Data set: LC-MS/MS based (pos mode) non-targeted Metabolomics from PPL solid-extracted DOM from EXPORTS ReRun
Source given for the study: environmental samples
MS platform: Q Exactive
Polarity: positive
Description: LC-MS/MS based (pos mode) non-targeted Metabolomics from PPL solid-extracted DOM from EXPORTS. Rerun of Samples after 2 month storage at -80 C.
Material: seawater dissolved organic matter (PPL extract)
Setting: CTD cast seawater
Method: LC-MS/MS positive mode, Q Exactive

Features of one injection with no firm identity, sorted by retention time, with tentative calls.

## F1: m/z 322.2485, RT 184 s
(69.071, 13) <C5H9+>
(96.081, 40) <C6H10N+>
(113.108, 35) <C6H13N2+>
(114.092, 50) <C6H12NO+>
(209.165, 100) <C12H21N2O+>
(226.191, 12) <C12H24N3O+ loss of C6H8O>
(322.248, 70) <C18H32N3O2+ precursor>
Result: Tentative composition C18H32N3O2+. (p = 0.83)

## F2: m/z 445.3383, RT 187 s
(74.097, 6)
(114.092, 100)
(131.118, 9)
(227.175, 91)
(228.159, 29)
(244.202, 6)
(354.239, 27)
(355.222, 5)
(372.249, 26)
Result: Low-mass fragments fit 131.118 C6H15N2O+, 114.092 C6H12NO+, 74.097 C4H12N+.

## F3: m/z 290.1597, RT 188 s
(96.081, 5) <C6H10N+>
(114.092, 100) <C6H12NO+>
(115.076, 8) <C6H11O2+>
(240.123, 9) <C12H18NO4+ loss of CH6O2>
Result: Ion C13H24NO6+, likely [M+H]+ of C13H23NO6; structure open. (p = 0.88)

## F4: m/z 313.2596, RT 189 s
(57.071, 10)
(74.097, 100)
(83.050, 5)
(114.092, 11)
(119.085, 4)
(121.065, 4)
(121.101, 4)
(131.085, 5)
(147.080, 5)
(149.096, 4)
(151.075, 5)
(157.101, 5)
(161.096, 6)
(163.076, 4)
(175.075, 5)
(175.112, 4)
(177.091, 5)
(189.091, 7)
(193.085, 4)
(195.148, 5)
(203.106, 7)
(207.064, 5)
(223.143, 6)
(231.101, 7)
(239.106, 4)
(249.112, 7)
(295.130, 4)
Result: Low-mass fragments fit 114.092 C6H12NO+, 74.097 C4H12N+, 57.071 C4H9+. Tentative formulas, best first: C16H33N4O2+ (37% of fragment height).

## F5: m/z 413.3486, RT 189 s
(74.097, 25) <C4H12N+>
(96.081, 14) <C6H10N+>
(113.108, 7) <C6H13N2+>
(114.092, 20) <C6H12NO+>
(209.165, 43) <C12H21N2O+>
(218.814, 6)
(226.191, 7)
(227.176, 19) <C12H23N2O2+>
(322.249, 95)
(340.259, 100) <C18H34N3O3+ loss of C4H11N>
Result: Ion C22H45N4O3+, likely [M+H]+ of C22H44N4O3; structure open. This scan alone may not settle the call. (p = 0.90)

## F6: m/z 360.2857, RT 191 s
(57.070, 5) <C4H9+>
(74.097, 47) <C4H12N+>
(114.092, 100) <C6H12NO+>
(132.102, 5) <C6H14NO2+>
(156.102, 9) <C8H14NO2+>
(217.764, 5)
(217.790, 11)
(228.159, 6) <C12H22NO3+>
(269.185, 7)
(279.086, 5)
(287.196, 15)
(325.128, 5)
(342.174, 14)
Result: Ion C18H38N3O4+, likely [M+NH4]+ of C18H34N2O4; structure open. (p = 0.85)

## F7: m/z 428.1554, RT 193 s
(57.071, 11) <C4H9+>
(74.097, 100)
(114.092, 22)
(227.176, 9)
(228.180, 11)
(355.240, 4)
Result: Tentative composition C19H26NO10+. This ion alone may not settle the call. (p = 0.89)

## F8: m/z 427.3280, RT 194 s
(57.071, 9) <C4H9+>
(69.034, 6) <C4H5O+>
(74.097, 75) <C4H12N+>
(75.100, 7)
(83.049, 6) <C5H7O+>
(96.081, 11) <C6H10N+>
(111.044, 6) <C6H7O2+>
(114.092, 100) <C6H12NO+>
(125.060, 6) <C7H9O2+>
(128.071, 22) <C6H10NO2+>
(135.080, 5) <C9H11O+>
(147.081, 5) <C10H11O+>
(157.102, 6) <C12H13+>
(159.081, 6) <C11H11O+>
(173.096, 5) <C12H13O+>
(187.075, 5)
(201.092, 7) <C13H13O2+>
(223.145, 7) <C12H19N2O2+>
(227.175, 96) <C12H23N2O2+>
(228.159, 6) <C12H22NO3+>
(239.107, 5)
(271.096, 5)
(327.122, 5)
(336.228, 6)
(345.095, 7)
(345.137, 6)
(354.238, 29)
(391.096, 6)
Result: Tentative composition C22H43N4O4+. (p = 0.64)

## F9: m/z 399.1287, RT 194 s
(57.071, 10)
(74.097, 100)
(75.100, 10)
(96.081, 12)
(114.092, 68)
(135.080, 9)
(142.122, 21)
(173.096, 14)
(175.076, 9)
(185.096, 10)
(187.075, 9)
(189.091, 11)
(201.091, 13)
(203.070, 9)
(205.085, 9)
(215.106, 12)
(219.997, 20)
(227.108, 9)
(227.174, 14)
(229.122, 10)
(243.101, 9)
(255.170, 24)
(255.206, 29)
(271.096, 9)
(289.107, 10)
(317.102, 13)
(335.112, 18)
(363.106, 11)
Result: Tentative composition C18H23O10+. This scan alone may not settle the call. Some main peaks are unassigned, so the spectrum may be mixed.

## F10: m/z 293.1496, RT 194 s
(114.091, 12) <C6H12NO+>
(119.086, 7) <C9H11+>
(122.060, 16) <C7H8NO+>
(124.076, 32) <C7H10NO+>
(131.086, 7) <C10H11+>
(133.101, 7) <C10H13+>
(135.117, 7) <C10H15+>
(136.076, 10) <C8H10NO+>
(145.101, 9) <C11H13+>
(157.101, 7) <C12H13+>
(159.081, 10) <C11H11O+>
(159.117, 10) <C12H15+>
(161.096, 6) <C11H13O+>
(173.096, 12) <C12H13O+>
(175.112, 8) <C12H15O+>
(177.091, 7) <C11H13O2+>
(187.076, 8) <C12H11O2+>
(187.112, 11) <C13H15O+>
(201.091, 11) <C13H13O2+ loss of C2H8N2O2>
(205.086, 7) <C12H13O3+ loss of C3H8N2O>
(229.087, 8) <C14H13O3+ loss of CH8N2O>
(247.100, 8)
(247.143, 10)
(248.127, 10)
(263.139, 9) <C14H19N2O3+ loss of CH2O>
(275.137, 13)
(276.123, 7) <C15H18NO4+ loss of NH3>
(293.150, 100) <C15H21N2O4+ precursor>
Result: Ion C15H21N2O4+, likely [M+H]+ of C15H20N2O4; structure open. (p = 0.81)

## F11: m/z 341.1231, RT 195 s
(74.097, 61)
(96.081, 30)
(100.076, 22)
(109.065, 15) <C7H9O+>
(114.092, 100)
(121.065, 15) <C8H9O+>
(147.080, 20) <C10H11O+>
(149.097, 16) <C10H13O+>
(159.080, 17) <C11H11O+>
(173.096, 18) <C12H13O+>
(175.075, 19) <C11H11O2+>
(182.118, 42)
(185.096, 15) <C13H13O+>
(187.112, 16) <C13H15O+>
(189.091, 30) <C12H13O2+>
(193.086, 15) <C11H13O3+>
(196.134, 66)
(203.107, 21) <C13H15O2+>
(205.123, 15) <C13H17O2+>
(210.112, 48)
(217.086, 23) <C13H13O3+>
(231.102, 33) <C14H15O3+>
(259.097, 22) <C15H15O4+ loss of CH6O4>
(263.092, 17) <C14H15O5+ loss of C2H6O3>
(277.109, 23) <C15H17O5+ loss of CH2O2 + H2O>
(305.102, 17) <C16H17O6+ loss of 2 H2O>
(323.115, 21)
(323.252, 25)
Result: Ion C16H21O8+, likely [M+H]+ of C16H20O8; structure open. This scan alone may not settle the call. (p = 0.92)

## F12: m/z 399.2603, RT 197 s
(57.071, 8) <C4H9+>
(69.070, 6) <C5H9+>
(74.097, 57) <C4H12N+>
(75.100, 6)
(96.081, 15) <C6H10N+>
(100.076, 5) <C5H10NO+>
(111.044, 5) <C6H7O2+>
(114.092, 88) <C6H12NO+>
(128.071, 8) <C6H10NO2+>
(142.086, 5) <C7H12NO2+>
(157.101, 5) <C12H13+>
(159.113, 6) <C7H15N2O2+>
(173.096, 5) <C12H13O+>
(201.091, 6)
(203.069, 5)
(209.165, 14) <C12H21N2O+>
(213.091, 5) <C14H13O2+>
(217.122, 5)
(220.033, 9)
(227.106, 6)
(227.176, 8) <C12H23N2O2+>
(228.159, 6) <C12H22NO3+>
(255.170, 100)
(255.200, 5)
(272.195, 5)
(317.099, 5)
(335.112, 5)
(382.233, 6)
Result: The ion is C19H35N4O5+. (p = 0.93)

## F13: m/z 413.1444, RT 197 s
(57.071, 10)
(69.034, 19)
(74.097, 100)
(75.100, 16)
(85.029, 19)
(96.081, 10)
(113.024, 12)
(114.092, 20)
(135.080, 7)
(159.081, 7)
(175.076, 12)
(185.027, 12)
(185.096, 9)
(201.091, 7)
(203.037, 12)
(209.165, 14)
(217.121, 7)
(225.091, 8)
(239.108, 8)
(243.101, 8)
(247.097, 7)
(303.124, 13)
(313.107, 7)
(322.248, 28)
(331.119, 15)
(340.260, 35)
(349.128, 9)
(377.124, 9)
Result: Ion C19H25O10+, likely [M+H]+ of C19H24O10; structure open. Some main peaks are unassigned, so the spectrum may be mixed.

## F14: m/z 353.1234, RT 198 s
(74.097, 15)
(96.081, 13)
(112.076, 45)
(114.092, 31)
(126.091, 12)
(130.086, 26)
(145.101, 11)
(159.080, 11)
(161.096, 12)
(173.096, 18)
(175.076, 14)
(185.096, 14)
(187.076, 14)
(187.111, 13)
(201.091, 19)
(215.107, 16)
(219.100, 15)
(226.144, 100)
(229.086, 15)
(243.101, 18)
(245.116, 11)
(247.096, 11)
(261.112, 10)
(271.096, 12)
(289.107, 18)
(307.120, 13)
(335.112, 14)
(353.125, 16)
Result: The ion is C17H21O8+.

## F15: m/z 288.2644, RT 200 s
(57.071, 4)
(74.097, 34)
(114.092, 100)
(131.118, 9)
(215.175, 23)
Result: Tentative formulas, best first: C15H34N3O2+ (72% of fragment height). Top candidate: [M+H]+ of C15H33N3O2. Assuming C15H34N3O2+: main product ions: 215.175 C11H23N2O2+, 131.118 C6H15N2O+, 114.092 C6H12NO+, 74.097 C4H12N+, 57.071 C4H9+.

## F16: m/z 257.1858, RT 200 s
(67.055, 100) <C5H7+>
(95.050, 39) <C6H7O+>
(96.081, 27) <C6H10N+>
(113.108, 6) <C6H13N2+>
(114.092, 84) <C6H12NO+>
(127.075, 39) <C7H11O2+>
(131.118, 22) <C6H15N2O+>
(208.133, 74) <C12H18NO2+ loss of CH7NO>
(225.160, 36) <C12H21N2O2+ loss of CH4O>
Result: Ion C13H25N2O3+, likely [M+H]+ of C13H24N2O3; structure open. (p = 0.88)

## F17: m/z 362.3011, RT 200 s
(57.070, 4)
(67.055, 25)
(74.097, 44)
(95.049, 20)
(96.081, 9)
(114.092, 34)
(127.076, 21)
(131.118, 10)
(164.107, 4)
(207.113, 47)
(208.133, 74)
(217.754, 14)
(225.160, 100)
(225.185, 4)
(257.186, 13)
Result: Low-mass fragments fit 131.118 C6H15N2O+, 127.076 C7H11O2+, 114.092 C6H12NO+, 96.081 C6H10N+, 95.049 C6H7O+, 74.097 C4H12N+, 67.055 C5H7+.

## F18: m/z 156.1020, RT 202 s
(58.066, 11) <C3H8N+ loss of C5H6O2>
(68.058, 2)
(69.034, 5) <C4H5O+ loss of C4H9NO>
(85.102, 5) <C6H13+ loss of C2HNO2>
(86.061, 4) <C4H8NO+ loss of C4H6O>
(110.097, 2) <C7H12N+ loss of CH2O2>
(114.092, 6) <C6H12NO+ loss of C2H2O>
(128.107, 36) <C7H14NO+ loss of CO>
(156.102, 100) <C8H14NO2+ precursor>
Result: Ion C8H14NO2+, likely [M+H]+ of C8H13NO2; structure open. (p = 0.89).
Ranked candidates for C8H13NO2 [M+H]+: 3,3,4,4-tetramethylpyrrolidine-2,5-dione, CC1(C)C(=O)NC(=O)C1(C)C: 12%; 3-methyl-4-propan-2-ylpyrrolidine-2,5-dione, CC(C)C1C(=O)NC(=O)C1C: 3%; other: 85%

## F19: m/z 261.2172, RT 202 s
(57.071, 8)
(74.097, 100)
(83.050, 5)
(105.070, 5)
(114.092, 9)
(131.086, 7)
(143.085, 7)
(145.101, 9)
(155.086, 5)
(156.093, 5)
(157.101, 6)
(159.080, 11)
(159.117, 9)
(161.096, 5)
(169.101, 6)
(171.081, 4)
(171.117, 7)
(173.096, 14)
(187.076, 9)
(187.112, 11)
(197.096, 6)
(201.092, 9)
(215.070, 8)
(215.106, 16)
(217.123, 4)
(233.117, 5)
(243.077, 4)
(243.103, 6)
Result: Low-mass fragments fit 114.092 C6H12NO+, 74.097 C4H12N+. Tentative formulas, best first: C13H29N2O3+ (28% of fragment height).
